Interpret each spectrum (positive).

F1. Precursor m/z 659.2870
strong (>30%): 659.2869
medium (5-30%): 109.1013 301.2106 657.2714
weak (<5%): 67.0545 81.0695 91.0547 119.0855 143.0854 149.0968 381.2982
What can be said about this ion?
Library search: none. No formula scored well. Small ions: 149.0968 C10H13O+, 143.0854 C11H11+, 119.0855 C9H11+, 109.1013 C8H13+, 91.0547 C7H7+, 81.0695 C6H9+, 67.0545 C5H7+. Observed at 1169 s.

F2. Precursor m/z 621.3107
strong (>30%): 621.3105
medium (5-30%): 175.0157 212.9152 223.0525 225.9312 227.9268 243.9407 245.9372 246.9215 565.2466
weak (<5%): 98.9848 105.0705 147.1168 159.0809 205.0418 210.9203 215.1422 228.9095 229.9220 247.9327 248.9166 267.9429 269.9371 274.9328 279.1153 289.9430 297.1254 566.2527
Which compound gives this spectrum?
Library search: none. No formula scored well. Small ions: 147.1168 C11H15+, 105.0705 C8H9+. Observed at 1177 s.

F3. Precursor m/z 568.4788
strong (>30%): 89.0598 133.0861 177.1125 257.2474 [C16H33O2+] 327.2014 [C14H31O8+] 495.3893 [C26H55O8+ (loss of C4H11N)] 568.4778 [C30H66NO8+ (precursor)]
medium (5-30%): 71.0856 [C5H11+] 73.0644 [C4H9O+] 85.1009 [C6H13+] 99.1172 [C7H15+] 113.1328 [C8H17+] 117.0913 [C6H13O2+] 127.1478 [C9H19+] 134.0895 169.1953 [C12H25+] 178.1158 213.2220 [C14H29O+] 221.1383 226.9510 239.1496 [C10H23O6+] 258.2514 283.1751 [C12H27O7+] 301.2739 [C18H37O3+] 328.2054 496.3932
Identity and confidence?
[M+NH4]+ of C30H62O8; a weak lead is CCCCCCCCCCCCCCCCOCCOCCOCCOCCOCCOCCOCCO or something close to it. Likely class: Organooxygen compounds. (p = 0.52). Observed at 1189 s.
Candidates for C30H62O8 [M+NH4]+, with the chance of each: CCCCCCCCCCCCOCCOCCOCCOCCOCCOCCOCCOC(C)(C)C (in silico): 11%; CCCCCCCCCCCCOCCOCCOCCOCCOCCOCCOCCOCCCC: 6%; CCCCCCCCCCCCCCCCOCCOCCOCCOCCOCCOCCOCCO: 4%; something else: 79%

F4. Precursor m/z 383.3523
strong (>30%): 109.1013 [C8H13+] 381.3337
medium (5-30%): 67.0539 [C5H7+] 81.0696 [C6H9+] 110.1042 120.0572 123.1167 [C9H15+] 127.1122 [C8H15O+] 311.2956 [C20H39O2+ (loss of C4H8O)] 368.3536
What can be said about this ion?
Likely formula C24H46O3 ([M+H]+, ion C24H47O3+). (p = 0.78). Observed at 1206 s.

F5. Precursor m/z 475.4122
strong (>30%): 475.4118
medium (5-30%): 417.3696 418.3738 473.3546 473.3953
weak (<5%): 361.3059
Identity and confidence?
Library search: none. Ranked ion formulas (unconfirmed): C26H55N2O5+ (69% of fragment height). Observed at 1250 s.

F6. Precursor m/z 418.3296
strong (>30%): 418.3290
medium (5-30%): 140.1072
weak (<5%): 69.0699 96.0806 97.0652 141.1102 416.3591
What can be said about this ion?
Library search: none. No formula scored well. Small ions: 140.1072 C8H14NO+, 97.0652 C6H9O+. Observed at 1276 s.

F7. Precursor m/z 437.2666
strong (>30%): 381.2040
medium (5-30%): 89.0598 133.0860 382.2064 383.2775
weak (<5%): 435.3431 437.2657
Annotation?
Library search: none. Ranked ion formulas (unconfirmed): C21H42O7P+ (59% of fragment height). Mass differences fit C4H8 to 381.2040. Small ions: 133.0860 C6H13O3+, 89.0598 C4H9O2+. Often a marker: 89.0598 (polyethylene glycol unit); isomers are possible. Observed at 1277 s.

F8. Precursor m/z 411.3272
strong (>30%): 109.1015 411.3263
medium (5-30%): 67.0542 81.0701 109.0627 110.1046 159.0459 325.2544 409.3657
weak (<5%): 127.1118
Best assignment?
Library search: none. Ranked ion formulas (unconfirmed): C28H43O2+ (62% of fragment height). Small ions: 109.1015 C8H13+, 81.0701 C6H9+, 67.0542 C5H7+. Observed at 1280 s.

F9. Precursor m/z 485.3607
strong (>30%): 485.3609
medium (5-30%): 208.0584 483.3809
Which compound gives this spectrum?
Ion formula C26H54KO5+; adduct and structure open. This ion alone may not settle the call. Observed at 1286 s.

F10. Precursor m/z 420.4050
strong (>30%): 89.0599 151.0965 [C6H15O4+] 347.3160 [C20H43O4+ (loss of C4H11N)]
medium (5-30%): 71.0856 [C5H11+] 85.1009 [C6H13+] 133.0865 348.3191 418.3744
weak (<5%): 99.1167 [C7H15+] 107.0704 [C4H11O3+] 152.0998
Best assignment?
[M+NH4]+ of C24H50O4; a weak lead is 2-[2-(2-octadecoxyethoxy)ethoxy]ethanol, CCCCCCCCCCCCCCCCCCOCCOCCOCCO or something close to it. Likely class: Organooxygen compounds. (p = 0.61). Observed at 1293 s.
Candidates for C24H50O4 [M+NH4]+, with the chance of each: 2-[2-(2-octadecoxyethoxy)ethoxy]ethanol, CCCCCCCCCCCCCCCCCCOCCOCCOCCO: 61%; CC(C)CCCCCCCCCCCCCCCOCCOCCOCCO (in silico): 3%; something else: 36%

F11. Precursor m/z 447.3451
strong (>30%): 447.3448 [C26H48NaO4+ (precursor)]
medium (5-30%): 123.0422 [C5H8NaO2+] 179.0682 [C8H12NaO3+] 193.0838 [C9H14NaO3+] 445.3649
Best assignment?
Likely formula C26H48O4 ([M+Na]+, ion C26H48NaO4+). (p = 0.72). Observed at 1298 s.
Candidates for C26H48O4 [M+Na]+, with the chance of each: DINCH, CC(C)CCCCCCOC(=O)C1CCCCC1C(=O)OCCCCCCC(C)C: 17%; something else: 83%

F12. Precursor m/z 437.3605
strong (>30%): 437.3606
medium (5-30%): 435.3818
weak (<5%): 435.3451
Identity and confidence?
Ion formula probably C25H50NaO4+. This scan alone may not settle the call. Observed at 1301 s.

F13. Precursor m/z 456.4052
strong (>30%): 142.1229 [C8H16NO+] 174.1490 [C9H20NO2+] 283.2636 [C18H35O2+]
medium (5-30%): 124.1125 [C8H14N+] 143.1263 175.1514 284.2666 316.2843 [C18H38NO3+] 356.3167 [C21H42NO3+] 456.4049 [C27H54NO4+ (precursor)]
weak (<5%): 71.0856 74.0600 [C3H8NO+] 78.0549 81.0695 85.0654 86.0601 [C4H8NO+] 100.0761 107.0857 118.0865 156.1378 454.3943
What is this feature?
Ion formula probably C27H54NO4+. (p = 0.62). Observed at 1314 s.

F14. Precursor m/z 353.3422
strong (>30%): 69.0699 [C5H9+]
medium (5-30%): 285.2794 [C18H37O2+ (loss of C5H8)]
Annotation?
Ion formula C23H45O2+; adduct and structure open. (p = 0.99). Observed at 1320 s.

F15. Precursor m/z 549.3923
strong (>30%): 321.1832 [C20H26NaO2+]
medium (5-30%): 322.1866 549.3957 [C34H54NaO4+ (precursor)]
weak (<5%): 138.1277 292.1522 323.1891 547.4705
What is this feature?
Likely formula C34H54O4 ([M+Na]+, ion C34H54NaO4+). (p = 0.70). Observed at 1329 s.
Candidates for C34H54O4 [M+Na]+, with the chance of each: CCCCCCCCCCCCCC(=O)OC12CC(C)C3C4C=C(C)C(=O)C4CC(CO)=CC3C1C2(C)C: 12%; CCCCCCCCCCCCCC(=O)OCC(C)C1=C2C3=CC=C(C=O)CC(O)C3(C)CCC2(C)CC1 (in silico): 7%; something else: 81%

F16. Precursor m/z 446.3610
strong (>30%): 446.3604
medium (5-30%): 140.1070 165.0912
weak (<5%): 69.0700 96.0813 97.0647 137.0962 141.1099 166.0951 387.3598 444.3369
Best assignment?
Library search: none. No formula scored well. Small ions: 140.1070 C8H14NO+, 137.0962 C9H13O+, 97.0647 C6H9O+, 69.0700 C5H9+. Observed at 1346 s.

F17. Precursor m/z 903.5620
strong (>30%): 465.2282 503.2435 625.2657 [C35H37N4O7+] 885.5516 [C55H73N4O6+ (loss of H2O)] 903.5634 [C55H75N4O7+ (precursor)]
medium (5-30%): 405.2061 [C26H29O4+] 406.2123 [C24H28N3O3+] 420.2299 [C25H30N3O3+] 421.2375 [C27H33O4+] 434.2453 [C26H32N3O3+] 447.2169 451.2124 464.2181 [C26H30N3O5+] 466.2326 478.2350 [C27H32N3O5+] 479.2415 488.2210 491.2051 493.2588 504.2468 521.2535 523.2335 [C31H31N4O4+] 537.2487 [C32H33N4O4+] 538.2548 [C29H36N3O7+] 565.2437 [C33H33N4O5+] 607.2534 [C35H35N4O6+] 626.2693 886.5537
What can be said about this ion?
Likely formula C55H74N4O7 ([M+H]+, ion C55H75N4O7+). Likely class: Tetrapyrroles and derivatives. (p = 0.75). Observed at 1360 s.
Candidates for C55H74N4O7 [M+H]+, with the chance of each: C=Cc1c(C)c2cc3nc(c4c5nc(cc6[nH]c(cc1[nH]2)c(C)c6CC)C(C)=C5C(=O)OC4(O)C(=O)OC)C(CCC(=O)OCC=C(C)CCCC(C)CCCC(C)CCCC(C)C)C3C: 41%; CCC1=C(C)C2=NC1=CC1=C(C)C3=C(O)C(O)(C(=O)OC)C(=C4NC(=CC5=NC(=C2)C(C(C)=O)=C5C)C(C)C4CCC(=O)OCC=C(C)CCCC(C)CCCC(C)CCCC(C)C)C3=N1: 6%; something else: 53%

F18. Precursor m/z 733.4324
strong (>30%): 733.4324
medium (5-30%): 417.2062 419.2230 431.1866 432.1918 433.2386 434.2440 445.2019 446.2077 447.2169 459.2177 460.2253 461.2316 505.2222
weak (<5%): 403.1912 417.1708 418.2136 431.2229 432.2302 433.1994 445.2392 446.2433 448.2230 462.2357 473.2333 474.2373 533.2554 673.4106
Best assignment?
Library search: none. Ranked ion formulas (unconfirmed): C44H61O9+ (91% of fragment height). Top candidate: [M+H]+ of C44H60O9. If C44H61O9+: fragment formulas: 673.4106 C42H57O7+, 533.2554 C32H37O7+, 505.2222 C30H33O7+, 473.2333 C30H33O5+, 461.2316 C29H33O5+, 459.2177 C29H31O5+, 447.2169 C28H31O5+, 445.2392 C29H33O4+, 445.2019 C28H29O5+, 433.2386 C28H33O4+, 431.2229 C28H31O4+, 431.1866 C27H27O5+, 419.2230 C27H31O4+, 417.2062 C27H29O4+, 417.1708 C26H25O5+, 403.1912 C26H27O4+. Mass differences fit C2H4O2 to 673.4106. Observed at 1426 s.

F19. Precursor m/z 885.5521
strong (>30%): 460.2252 461.2322 [C29H33O5+] 533.2544 [C33H33N4O3+] 593.2755 [C35H37N4O5+] 609.2703 [C35H37N4O6+] 885.5526 [C55H73N4O6+ (precursor)]
medium (5-30%): 431.1861 433.2384 445.2023 446.2086 [C26H28N3O4+] 447.2168 459.2185 461.1967 462.2366 473.2331 475.2132 476.2191 [C27H30N3O5+] 477.2281 503.2434 504.2489 505.2232 [C31H29N4O3+] 534.2579 591.2595 [C35H35N4O5+] 592.2662 594.2793 608.2619 [C35H36N4O6+•] 610.2744 815.6150
Annotation?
Likely formula C55H72N4O6 ([M+H]+, ion C55H73N4O6+). Likely class: Tetrapyrroles and derivatives. (p = 0.76). Observed at 1430 s.
Candidates for C55H72N4O6 [M+H]+, with the chance of each: CCC1c2cc3[nH]c4c(c3C)C(=O)C(C(=O)OC)=c4c3nc(cc4[nH]c(cc(n2)C1C)c(=C(C)O)c4C)C(C)C3CCC(=O)OCC=C(C)CCCC(C)CCC=C(C)CCC=C(C)C: 11%; CC=C1c2cc3[nH]c4c(c3C)C(=O)C(C(=O)OC)=c4c3nc(cc4[nH]c(cc(n2)C1C)c(=C(C)O)c4C)C(C)C3CCC(=O)OCC=C(C)CCCC(C)CCCC(C)CCC=C(C)C: 6%; C=Cc1c(C)c2cc3nc(c4c5[nH]c(cc6nc(cc1[nH]2)C(C)=C6CC)c(C)c5C(=O)C4C(=O)OC)C(CCC(=O)OCC=C(C)CCCC(C)CCC(=O)C(C)CCCC(C)C)C3C (in silico): 5%; CC=C1c2cc3[nH]c4c(c5nc(cc6[nH]c(cc(n2)C1C)c(C(C)=O)c6C)C(C)C5CCC(=O)OCC=C(C)CCCC(C)CCCC(C)CCC=C(C)C)C(C(=O)OC)=C(O)c4c3C: 4%; C=CC1=C(C)C2=NC1=CC1=NC(=CC3=NC4=C(C5=NC(=C2)C(C)C5CCC(=O)OCC=C(C)CCCC(C)CCCC(C)CCCC(C)C)C(O)(C(=O)OC)C(=O)C4=C3C)C(CC)=C1C: 4%; something else: 70%

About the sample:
Species: Pseudo-nitzschia multistriata
MS platform: Bruker Daltonics maXis series
Preparation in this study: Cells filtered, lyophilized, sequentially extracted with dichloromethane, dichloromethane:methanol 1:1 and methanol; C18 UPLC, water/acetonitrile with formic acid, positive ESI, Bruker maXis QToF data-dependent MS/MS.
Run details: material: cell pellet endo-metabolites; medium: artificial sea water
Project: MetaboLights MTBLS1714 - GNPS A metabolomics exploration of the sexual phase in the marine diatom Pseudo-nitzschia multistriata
